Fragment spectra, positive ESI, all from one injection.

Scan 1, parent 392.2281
97.0646 100 C6H9O+
99.0437 85 C5H7O2+
101.0591 38 C5H9O2+
113.0597 71 C6H9O2+
115.0752 54 C6H11O2+
123.0805 59 C8H11O+
123.1168 25 C9H15+
131.0698 36 C6H11O3+
141.0914 53 C8H13O2+
149.0234 35 C8H5O3+
150.0260 29
217.9871 26
374.2356 41
374.2792 31
-> Best ion formula, uncertain: C18H34NO8+. Estimated probability 0.64. Eluted at 592 s.

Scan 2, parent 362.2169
93.0697 14 C7H9+
95.0857 18 C7H11+
97.0644 69 C6H9O+
99.0437 100 C5H7O2+
101.0596 44 C5H9O2+
109.1006 17 C8H13+
111.0805 19 C7H11O+
113.0596 45 C6H9O2+
115.0754 25 C6H11O2+
123.0800 20 C8H11O+
131.0707 23 C6H11O3+
139.0759 13 C8H11O2+
157.0861 29 C8H13O3+
243.1595 17 C13H23O4+
-> Likely formula C17H28O7 ([M+NH4]+, ion C17H32NO7+). Estimated probability 0.79. Eluted at 579 s.

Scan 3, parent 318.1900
95.1331 5
97.0744 17
99.0817 22
101.0782 6
109.0695 7
113.1426 9
123.1059 5
125.0897 6
157.0917 39
169.0760 10
183.1592 5
243.1576 7
283.1909 9
301.1639 100 C15H25O6+
-> Likely formula C15H24O6 ([M+NH4]+, ion C15H28NO6+). A better scan would help confirm this. Estimated probability 0.87. Eluted at 589 s.

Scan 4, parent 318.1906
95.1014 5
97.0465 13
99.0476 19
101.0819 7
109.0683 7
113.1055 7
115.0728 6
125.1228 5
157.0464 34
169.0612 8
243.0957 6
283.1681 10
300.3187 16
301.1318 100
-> Composition C15H28NO6+; not identified further. A better scan would help confirm this. Some main peaks are unassigned, so the spectrum may be mixed. Eluted at 598 s.

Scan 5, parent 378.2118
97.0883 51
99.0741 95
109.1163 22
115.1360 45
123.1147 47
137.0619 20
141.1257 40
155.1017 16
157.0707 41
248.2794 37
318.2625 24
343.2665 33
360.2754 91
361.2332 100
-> Best ion formula, uncertain: C17H32NO8+. A better scan would help confirm this. Eluted at 578 s.

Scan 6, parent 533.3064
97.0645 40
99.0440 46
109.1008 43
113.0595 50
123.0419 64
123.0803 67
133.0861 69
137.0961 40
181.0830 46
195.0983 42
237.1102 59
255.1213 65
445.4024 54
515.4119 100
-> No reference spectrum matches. No confident formula. By mass alone: 137.0961 C9H13O+, 133.0861 C6H13O3+, 123.0803 C8H11O+, 113.0595 C6H9O2+, 109.1008 C8H13+, 99.0440 C5H7O2+, 97.0645 C6H9O+. Commonly read as 133.0861 (polyethylene glycol unit), though other structures fit. Eluted at 576 s.

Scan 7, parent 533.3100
97.0646 48 C6H9O+
99.0435 44 C5H7O2+
113.0600 59 C6H9O2+
123.0415 59
123.0808 46 C8H11O+
123.1167 51 C9H15+
133.0857 100
137.0575 39
177.1121 37
181.0840 41
197.0777 34
235.0895 33
255.1192 69
515.4108 33
-> Best ion formula, uncertain: C30H45O8+. A better scan would help confirm this. Estimated probability 0.74. Eluted at 593 s.

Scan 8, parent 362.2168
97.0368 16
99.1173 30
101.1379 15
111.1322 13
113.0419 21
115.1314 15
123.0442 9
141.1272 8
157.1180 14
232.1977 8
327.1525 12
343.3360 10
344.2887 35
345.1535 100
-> Composition C17H32NO7+; not identified further. A better scan would help confirm this. Eluted at 596 s.

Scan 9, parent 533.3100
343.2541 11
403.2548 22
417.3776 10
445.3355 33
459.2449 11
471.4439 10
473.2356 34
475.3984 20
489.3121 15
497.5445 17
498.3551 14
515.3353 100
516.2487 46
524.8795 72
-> Best ion formula, uncertain: C30H45O8+. A better scan would help confirm this. Eluted at 594 s.

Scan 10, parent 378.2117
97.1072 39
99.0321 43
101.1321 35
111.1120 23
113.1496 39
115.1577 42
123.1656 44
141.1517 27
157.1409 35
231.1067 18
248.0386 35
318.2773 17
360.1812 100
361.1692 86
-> Best ion formula, uncertain: C17H32NO8+. A better scan would help confirm this. Eluted at 596 s.

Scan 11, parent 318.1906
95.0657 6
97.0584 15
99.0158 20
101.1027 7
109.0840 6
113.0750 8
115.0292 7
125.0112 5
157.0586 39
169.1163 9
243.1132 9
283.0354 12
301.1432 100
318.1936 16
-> Composition C15H28NO6+; not identified further. A better scan would help confirm this. Some main peaks are unassigned, so the spectrum may be mixed. Eluted at 571 s.

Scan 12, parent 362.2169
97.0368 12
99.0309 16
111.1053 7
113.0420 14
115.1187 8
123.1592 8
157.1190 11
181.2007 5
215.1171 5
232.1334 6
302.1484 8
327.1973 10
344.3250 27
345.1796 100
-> Composition C17H32NO7+; not identified further. A better scan would help confirm this. Eluted at 579 s.

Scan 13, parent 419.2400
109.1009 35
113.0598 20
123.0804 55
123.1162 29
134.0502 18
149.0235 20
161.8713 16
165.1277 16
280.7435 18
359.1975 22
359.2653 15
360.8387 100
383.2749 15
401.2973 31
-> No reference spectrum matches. No confident formula. By mass alone: 123.1162 C9H15+, 123.0804 C8H11O+, 113.0598 C6H9O2+, 109.1009 C8H13+. Eluted at 581 s.

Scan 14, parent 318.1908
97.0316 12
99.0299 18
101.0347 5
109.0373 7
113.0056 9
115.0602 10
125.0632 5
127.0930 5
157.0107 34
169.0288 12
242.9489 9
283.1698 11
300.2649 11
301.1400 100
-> Composition C15H28NO6+; not identified further. A better scan would help confirm this. Some main peaks are unassigned, so the spectrum may be mixed. Eluted at 580 s.

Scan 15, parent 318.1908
95.0852 6 C7H11+
97.0644 42 C6H9O+
99.0437 100 C5H7O2+
101.0595 14 C5H9O2+
109.0644 7 C7H9O+
111.0444 5 C6H7O2+
113.0595 10 C6H9O2+
115.0752 33 C6H11O2+
123.0802 9 C8H11O+
125.0594 4 C7H9O2+
141.0910 6 C8H13O2+
145.0494 6 C6H9O4+
157.0858 39 C8H13O3+
169.0861 6 C9H13O3+
-> Likely formula C15H24O6 ([M+NH4]+, ion C15H28NO6+). Estimated probability 0.87. Eluted at 580 s.
Chance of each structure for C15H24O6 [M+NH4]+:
  CC=COC1C(C2COC(C)(C)O2)OC2OC(C)(C)OC21, p=0.11
  none of these, p=0.89

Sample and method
Instrument: LTQ Velos ETD
Study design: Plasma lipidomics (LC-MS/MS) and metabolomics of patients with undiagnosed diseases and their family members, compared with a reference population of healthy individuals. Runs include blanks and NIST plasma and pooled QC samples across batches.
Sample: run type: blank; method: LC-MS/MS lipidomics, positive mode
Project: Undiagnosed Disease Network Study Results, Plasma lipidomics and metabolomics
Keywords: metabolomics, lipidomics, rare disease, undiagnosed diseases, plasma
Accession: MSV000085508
